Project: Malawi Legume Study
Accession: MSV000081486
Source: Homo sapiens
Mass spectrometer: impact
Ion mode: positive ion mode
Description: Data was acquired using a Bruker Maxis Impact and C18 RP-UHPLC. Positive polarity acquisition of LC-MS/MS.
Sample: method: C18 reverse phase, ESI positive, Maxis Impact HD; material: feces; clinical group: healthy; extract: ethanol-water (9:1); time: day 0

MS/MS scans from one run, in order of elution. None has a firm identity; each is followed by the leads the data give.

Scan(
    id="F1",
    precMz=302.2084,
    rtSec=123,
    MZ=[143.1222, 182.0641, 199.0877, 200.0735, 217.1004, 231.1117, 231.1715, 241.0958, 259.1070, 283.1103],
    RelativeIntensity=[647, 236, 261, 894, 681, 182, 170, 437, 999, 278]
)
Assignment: Tentative composition C14H28N3O4+. This spectrum alone may not be enough to confirm it. Some main peaks are unassigned, so the spectrum may be mixed.

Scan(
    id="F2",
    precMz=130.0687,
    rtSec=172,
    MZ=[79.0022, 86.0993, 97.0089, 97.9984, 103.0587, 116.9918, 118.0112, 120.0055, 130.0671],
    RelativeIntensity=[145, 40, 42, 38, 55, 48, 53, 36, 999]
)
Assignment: Tentative composition C6H12NS+.

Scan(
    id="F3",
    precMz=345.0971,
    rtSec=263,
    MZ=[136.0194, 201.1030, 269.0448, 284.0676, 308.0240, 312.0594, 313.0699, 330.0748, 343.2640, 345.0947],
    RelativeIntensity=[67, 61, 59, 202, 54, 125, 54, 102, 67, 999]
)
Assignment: C18H17O7+; most likely C18H16O7 as [M+H]+. No structure assigned.

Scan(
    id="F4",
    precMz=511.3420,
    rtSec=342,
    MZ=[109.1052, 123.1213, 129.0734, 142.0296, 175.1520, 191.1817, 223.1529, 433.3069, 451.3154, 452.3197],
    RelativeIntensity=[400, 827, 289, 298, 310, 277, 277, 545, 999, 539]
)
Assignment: Tentative composition C32H47O5+. Some main peaks are unassigned, so the spectrum may be mixed.

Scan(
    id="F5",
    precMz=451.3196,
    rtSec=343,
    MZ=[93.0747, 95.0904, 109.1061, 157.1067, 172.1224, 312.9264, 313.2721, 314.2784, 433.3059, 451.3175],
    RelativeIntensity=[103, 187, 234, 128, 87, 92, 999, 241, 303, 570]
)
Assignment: Tentative composition C30H43O3+. This scan alone may not settle the call.

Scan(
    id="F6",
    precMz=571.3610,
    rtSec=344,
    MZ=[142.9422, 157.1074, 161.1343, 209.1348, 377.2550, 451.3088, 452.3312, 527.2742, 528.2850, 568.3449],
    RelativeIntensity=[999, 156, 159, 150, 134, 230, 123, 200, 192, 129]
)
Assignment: Tentative composition C34H51O7+. This scan alone may not settle the call. Some main peaks are unassigned, so the spectrum may be mixed.

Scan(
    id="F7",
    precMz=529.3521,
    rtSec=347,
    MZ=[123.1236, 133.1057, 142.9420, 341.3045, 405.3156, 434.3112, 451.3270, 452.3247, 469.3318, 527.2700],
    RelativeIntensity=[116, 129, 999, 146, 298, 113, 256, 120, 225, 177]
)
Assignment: Tentative composition C32H49O6+. Some main peaks are unassigned, so the spectrum may be mixed.

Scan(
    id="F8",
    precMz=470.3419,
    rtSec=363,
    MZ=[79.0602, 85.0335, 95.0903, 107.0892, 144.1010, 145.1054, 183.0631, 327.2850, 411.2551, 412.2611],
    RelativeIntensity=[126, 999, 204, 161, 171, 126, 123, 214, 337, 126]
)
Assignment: No confident formula. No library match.

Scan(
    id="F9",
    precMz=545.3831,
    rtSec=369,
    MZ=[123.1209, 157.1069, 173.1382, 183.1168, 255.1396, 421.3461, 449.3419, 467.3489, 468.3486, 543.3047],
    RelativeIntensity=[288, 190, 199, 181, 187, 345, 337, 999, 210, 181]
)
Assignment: Composition C33H53O6+; not identified further. Some main peaks are unassigned, so the spectrum may be mixed.

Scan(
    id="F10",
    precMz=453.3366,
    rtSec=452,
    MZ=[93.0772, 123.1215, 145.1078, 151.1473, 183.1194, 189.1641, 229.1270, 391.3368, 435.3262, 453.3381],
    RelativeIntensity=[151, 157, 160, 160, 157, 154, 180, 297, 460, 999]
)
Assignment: Composition C30H45O3+; not identified further.

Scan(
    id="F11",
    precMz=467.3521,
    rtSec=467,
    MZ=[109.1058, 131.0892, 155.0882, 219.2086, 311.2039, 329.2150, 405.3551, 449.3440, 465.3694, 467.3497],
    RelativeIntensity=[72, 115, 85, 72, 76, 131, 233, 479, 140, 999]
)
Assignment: Tentative composition C31H47O3+.

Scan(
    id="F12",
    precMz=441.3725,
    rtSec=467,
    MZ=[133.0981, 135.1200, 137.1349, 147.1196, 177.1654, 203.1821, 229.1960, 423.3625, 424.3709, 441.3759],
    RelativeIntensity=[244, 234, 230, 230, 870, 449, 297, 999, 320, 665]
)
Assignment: Composition C30H49O2+; not identified further.

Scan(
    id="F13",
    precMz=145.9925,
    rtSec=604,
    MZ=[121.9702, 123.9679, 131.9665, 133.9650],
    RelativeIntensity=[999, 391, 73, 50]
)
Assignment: Likely inorganic or metal-containing ion. Estimated probability 0.80.
